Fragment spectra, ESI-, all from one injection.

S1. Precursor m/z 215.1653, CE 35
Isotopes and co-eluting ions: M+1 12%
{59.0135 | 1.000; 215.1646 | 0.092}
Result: [M-H]- of C12H24O3; a weak lead is 3-hydroxylauric acid, CCCCCCCCCC(O)CC(=O)O or something close to it. (p = 0.56). Eluted at 1.2 min.
Ranked candidates for C12H24O3 [M-H]-: 3-hydroxylauric acid, CCCCCCCCCC(O)CC(=O)O (0.56); not listed (0.44)
Peak assignments: 59.0135 = C2H3O2-; 215.1646 = C12H23O3- (precursor)

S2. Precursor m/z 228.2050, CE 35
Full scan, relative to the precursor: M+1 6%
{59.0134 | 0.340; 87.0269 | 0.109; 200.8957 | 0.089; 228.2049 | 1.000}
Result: Ion C14H27O2-, likely [M-H]- of C14H28O2; structure open. What was isolated is the M+1 isotope of that ion. (p = 0.70). Eluted at 1.2 min.

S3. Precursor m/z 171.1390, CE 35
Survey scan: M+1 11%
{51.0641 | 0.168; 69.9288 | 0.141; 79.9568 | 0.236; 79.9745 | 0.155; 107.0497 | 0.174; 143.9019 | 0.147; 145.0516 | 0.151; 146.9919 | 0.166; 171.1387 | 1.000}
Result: Best ion formula, uncertain: C10H19O2-. Much of the strong signal is not assigned to this ion. Eluted at 1.2 min.

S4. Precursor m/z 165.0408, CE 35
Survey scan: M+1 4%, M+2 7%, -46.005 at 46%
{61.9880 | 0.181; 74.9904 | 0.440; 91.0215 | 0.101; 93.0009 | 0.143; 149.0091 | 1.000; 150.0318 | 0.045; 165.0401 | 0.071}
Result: Best ion formula, uncertain: C5H9O6-. This scan alone may not settle the call. (p = 0.68). Eluted at 1.2 min.
Peak assignments: 149.0091 = C4H5O6-; 165.0401 = C5H9O6- (precursor)

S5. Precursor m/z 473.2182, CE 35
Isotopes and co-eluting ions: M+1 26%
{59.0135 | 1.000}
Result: Best ion formula, uncertain: C26H33O8-. This scan alone may not settle the call. (p = 0.88). Eluted at 1.2 min.
Peak assignments: 59.0135 = C2H3O2-

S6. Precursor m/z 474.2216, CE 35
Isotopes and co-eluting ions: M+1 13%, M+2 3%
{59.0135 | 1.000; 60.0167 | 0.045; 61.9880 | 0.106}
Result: Best ion formula, uncertain: C26H33O8-. What was isolated is the M+1 isotope of that ion. (p = 0.88). Eluted at 1.2 min.

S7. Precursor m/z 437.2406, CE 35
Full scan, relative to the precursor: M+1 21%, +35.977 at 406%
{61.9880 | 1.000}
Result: Tentative formulas, best first: C21H33N4O6-, score 0.63. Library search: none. Eluted at 1.2 min.

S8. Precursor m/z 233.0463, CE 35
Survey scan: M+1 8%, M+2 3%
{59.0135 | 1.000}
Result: Tentative formulas, best first: C12H9O5-, score 0.25. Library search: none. Eluted at 1.2 min.

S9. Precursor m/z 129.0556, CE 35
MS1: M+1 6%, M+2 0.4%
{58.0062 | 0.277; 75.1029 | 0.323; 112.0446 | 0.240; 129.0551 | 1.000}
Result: Best ion formula, uncertain: C6H9O3-. Eluted at 1.2 min.

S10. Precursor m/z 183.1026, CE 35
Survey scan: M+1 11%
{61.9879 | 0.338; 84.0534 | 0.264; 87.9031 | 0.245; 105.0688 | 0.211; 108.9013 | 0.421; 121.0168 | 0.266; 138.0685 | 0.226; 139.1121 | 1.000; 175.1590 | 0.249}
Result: Best ion formula, uncertain: C10H15O3-. Much of the strong signal is not assigned to this ion. Eluted at 1.2 min.

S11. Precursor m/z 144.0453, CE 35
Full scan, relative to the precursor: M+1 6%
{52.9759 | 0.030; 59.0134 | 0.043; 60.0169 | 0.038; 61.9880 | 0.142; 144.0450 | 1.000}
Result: Best ion formula, uncertain: C9H6NO-. This scan alone may not settle the call. Eluted at 1.2 min.

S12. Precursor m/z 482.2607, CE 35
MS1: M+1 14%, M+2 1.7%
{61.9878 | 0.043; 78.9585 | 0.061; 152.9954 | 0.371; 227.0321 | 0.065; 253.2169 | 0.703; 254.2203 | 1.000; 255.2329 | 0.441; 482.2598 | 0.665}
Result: Ion formula C22H42O9P-; adduct and structure open. Class: Glycerophospholipids. What was isolated is the M+1 isotope of that ion. (p = 0.98). Eluted at 1.3 min.

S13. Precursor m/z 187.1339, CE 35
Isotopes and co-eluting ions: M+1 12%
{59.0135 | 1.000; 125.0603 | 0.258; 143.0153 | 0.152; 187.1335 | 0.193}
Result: Ion C10H19O3-, likely [M-H]- of C10H20O3; structure open. (p = 0.86). Eluted at 1.3 min.
Ranked candidates for C10H20O3 [M-H]-: 3-Hydroxydecanoic acid, CCCCCCCC(O)CC(=O)O (0.26); not listed (0.74)
Peak assignments: 59.0135 = C2H3O2-; 125.0603 = C7H9O2-; 187.1335 = C10H19O3- (precursor)

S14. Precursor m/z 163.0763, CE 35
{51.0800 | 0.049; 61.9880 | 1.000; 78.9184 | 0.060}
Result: Best ion formula, uncertain: C10H11O2-. Much of the strong signal is not assigned to this ion. The spectrum may be mixed. Eluted at 1.3 min.

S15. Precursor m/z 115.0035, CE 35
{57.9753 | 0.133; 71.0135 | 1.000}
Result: Best ion formula, uncertain: C4H3O4-. (p = 0.85) The spectrum may be mixed. Eluted at 1.3 min.
Ranked candidates for C4H4O4 [M-H]-: Fumaric acid, O=C(O)C=CC(=O)O (0.16); not listed (0.84)
Peak assignments: 71.0135 = C3H3O2-

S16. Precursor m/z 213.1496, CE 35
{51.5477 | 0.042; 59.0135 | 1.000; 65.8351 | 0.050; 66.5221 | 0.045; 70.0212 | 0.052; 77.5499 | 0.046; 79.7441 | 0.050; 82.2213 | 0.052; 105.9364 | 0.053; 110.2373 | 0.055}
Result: Ion C12H21O3-, likely [M-H]- of C12H22O3; structure open. (p = 0.75) The spectrum may be mixed. Eluted at 1.3 min.
Peak assignments: 59.0135 = C2H3O2-

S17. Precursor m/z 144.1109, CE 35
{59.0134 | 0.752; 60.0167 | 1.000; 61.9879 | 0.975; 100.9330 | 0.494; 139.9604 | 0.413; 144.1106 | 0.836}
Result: Ion formula C8H15O2-; adduct and structure open. What was isolated is the M+1 isotope of that ion. The spectrum may be mixed. Eluted at 1.3 min.

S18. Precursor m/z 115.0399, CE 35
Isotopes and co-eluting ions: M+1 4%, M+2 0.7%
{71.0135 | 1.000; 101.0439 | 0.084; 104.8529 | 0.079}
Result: Ion C5H7O3-, likely [M-H]- of C5H8O3; structure open. (p = 0.82). Eluted at 1.3 min.
Ranked candidates for C5H8O3 [M-H]-: 2-Oxopentanoic acid, CCCC(=O)C(=O)O (0.26); 4-hydroxy-3-methylbut-2-enoic acid, CC(=CC(=O)O)CO (0.07); Hydroxyethyl acrylate, C=CC(=O)OCCO (0.05); not listed (0.62)
Peak assignments: 71.0135 = C3H3O2-

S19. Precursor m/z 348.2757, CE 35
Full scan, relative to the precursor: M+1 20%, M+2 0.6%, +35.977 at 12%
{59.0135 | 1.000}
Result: Best ion formula, uncertain: C18H38NO5-. (p = 0.66). Eluted at 1.3 min.
Peak assignments: 59.0135 = C2H3O2-

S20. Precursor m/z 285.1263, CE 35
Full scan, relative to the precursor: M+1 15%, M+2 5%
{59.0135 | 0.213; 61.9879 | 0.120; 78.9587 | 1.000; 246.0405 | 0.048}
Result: Best ion formula, uncertain: C14H22O4P-. (p = 0.79). Eluted at 1.3 min.
Peak assignments: 78.9587 = O3P-

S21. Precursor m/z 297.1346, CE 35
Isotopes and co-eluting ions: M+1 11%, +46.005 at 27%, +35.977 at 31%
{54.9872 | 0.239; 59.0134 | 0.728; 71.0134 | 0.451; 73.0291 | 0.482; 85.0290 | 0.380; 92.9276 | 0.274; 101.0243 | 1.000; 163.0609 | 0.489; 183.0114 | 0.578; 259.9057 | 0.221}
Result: Ion C15H21O6-, likely [M-H]- of C15H22O6; structure open. (p = 0.72). Eluted at 1.3 min.
Ranked candidates for C15H22O6 [M-H]-: 2-[2-(4-methoxyphenyl)ethoxy]-6-methyloxane-3,4,5-triol, COc1ccc(CCOC2OC(C)C(O)C(O)C2O)cc1 (0.24); not listed (0.76)
Peak assignments: 59.0134 = C2H3O2-; 71.0134 = C3H3O2-; 73.0291 = C3H5O2-; 85.0290 = C4H5O2-; 101.0243 = C4H5O3-; 163.0609 = C6H11O5-

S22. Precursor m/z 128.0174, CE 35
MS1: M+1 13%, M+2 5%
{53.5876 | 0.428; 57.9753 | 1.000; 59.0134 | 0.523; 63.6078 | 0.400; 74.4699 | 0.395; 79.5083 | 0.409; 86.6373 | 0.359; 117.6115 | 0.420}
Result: Ion formula C5H6NOS-; adduct and structure open. This scan alone may not settle the call. Much of the strong signal is not assigned to this ion. Eluted at 1.3 min.

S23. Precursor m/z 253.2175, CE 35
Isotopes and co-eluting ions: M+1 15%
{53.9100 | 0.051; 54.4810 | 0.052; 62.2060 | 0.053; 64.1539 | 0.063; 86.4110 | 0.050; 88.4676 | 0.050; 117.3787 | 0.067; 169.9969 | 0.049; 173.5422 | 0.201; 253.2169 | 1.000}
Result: Best ion formula, uncertain: C16H29O2-. This scan alone may not settle the call. Eluted at 1.3 min.

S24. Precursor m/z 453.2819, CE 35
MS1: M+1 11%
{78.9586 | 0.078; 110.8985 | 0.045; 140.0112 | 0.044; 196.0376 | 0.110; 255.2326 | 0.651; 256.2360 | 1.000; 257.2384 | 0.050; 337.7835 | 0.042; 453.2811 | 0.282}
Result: Ion formula C21H43NO7P-; adduct and structure open. What was isolated is the M+1 isotope of that ion. Eluted at 1.3 min.

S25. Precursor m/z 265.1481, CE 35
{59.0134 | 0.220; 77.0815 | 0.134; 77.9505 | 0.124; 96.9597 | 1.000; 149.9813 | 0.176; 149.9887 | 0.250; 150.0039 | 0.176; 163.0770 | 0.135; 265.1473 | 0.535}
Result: Best ion formula, uncertain: C12H25O4S-. Class: Organic sulfuric acids and derivatives. (p = 0.78). Eluted at 1.3 min.
Ranked candidates for C12H26O4S [M-H]-: Dodecyl sulfate, CCCCCCCCCCCCOS(=O)(=O)O (0.29); dodecan-4-yl hydrogen sulfate, CCCCCCCCC(CCC)OS(=O)(=O)O (0.04); dodecan-5-yl hydrogen sulfate, CCCCCCCC(CCCC)OS(=O)(=O)O (0.04); 7-methylundecyl hydrogen sulfate, CCCCC(C)CCCCCCOS(=O)(=O)O (0.03); not listed (0.60)
Peak assignments: 59.0134 = C2H3O2-; 96.9597 = HO4S-; 265.1473 = C12H25O4S- (precursor)

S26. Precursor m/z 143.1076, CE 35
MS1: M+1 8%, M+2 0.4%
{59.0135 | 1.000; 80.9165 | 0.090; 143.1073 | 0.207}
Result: Ion C8H15O2-, likely [M-H]- of C8H16O2; structure open. (p = 0.79). Eluted at 1.4 min.
Ranked candidates for C8H16O2 [M-H]-: Hexyl acetate, CCCCCCOC(C)=O (0.09); octanoate, CCCCCCCC(=O)O (0.09); not listed (0.82)
Peak assignments: 59.0135 = C2H3O2-; 143.1073 = C8H15O2- (precursor)

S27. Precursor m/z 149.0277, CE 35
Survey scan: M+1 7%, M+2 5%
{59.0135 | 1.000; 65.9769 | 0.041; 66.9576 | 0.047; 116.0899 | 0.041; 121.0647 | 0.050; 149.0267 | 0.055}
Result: Ion C5H9O3S-, likely [M-H]- of C5H10O3S; structure open. (p = 0.89). Eluted at 1.4 min.
Peak assignments: 59.0135 = C2H3O2-; 149.0267 = C5H9O3S- (precursor)

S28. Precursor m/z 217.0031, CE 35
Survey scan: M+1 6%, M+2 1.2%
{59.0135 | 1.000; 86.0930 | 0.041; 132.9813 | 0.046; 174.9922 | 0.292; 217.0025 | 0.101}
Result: Precursor loses C2H2O to 174.9922. Tentative formulas, best first: C4H11O6P2-, score 0.15. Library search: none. Eluted at 1.4 min.

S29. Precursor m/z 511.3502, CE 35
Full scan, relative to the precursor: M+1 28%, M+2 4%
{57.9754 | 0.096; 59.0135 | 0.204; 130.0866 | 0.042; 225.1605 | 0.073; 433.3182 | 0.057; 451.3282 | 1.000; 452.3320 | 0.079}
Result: Best ion formula, uncertain: C26H47N4O6-. Class: Lactams. (p = 0.85). Eluted at 1.4 min.
Peak assignments: 59.0135 = C2H3O2-; 130.0866 = C6H12NO2-; 225.1605 = C12H21N2O2-; 451.3282 = C24H43N4O4-

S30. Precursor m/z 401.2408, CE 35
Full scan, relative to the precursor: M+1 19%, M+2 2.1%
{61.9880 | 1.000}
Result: Tentative formulas, best first: C18H33N4O6-, score 0.74. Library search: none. Eluted at 1.4 min.

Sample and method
Organism: Vibrio cholerae
Acquired on: Thermo Fusion Orbitrap
Method: hilic neg
Strain: N16961 background
Material: bacterial cells
This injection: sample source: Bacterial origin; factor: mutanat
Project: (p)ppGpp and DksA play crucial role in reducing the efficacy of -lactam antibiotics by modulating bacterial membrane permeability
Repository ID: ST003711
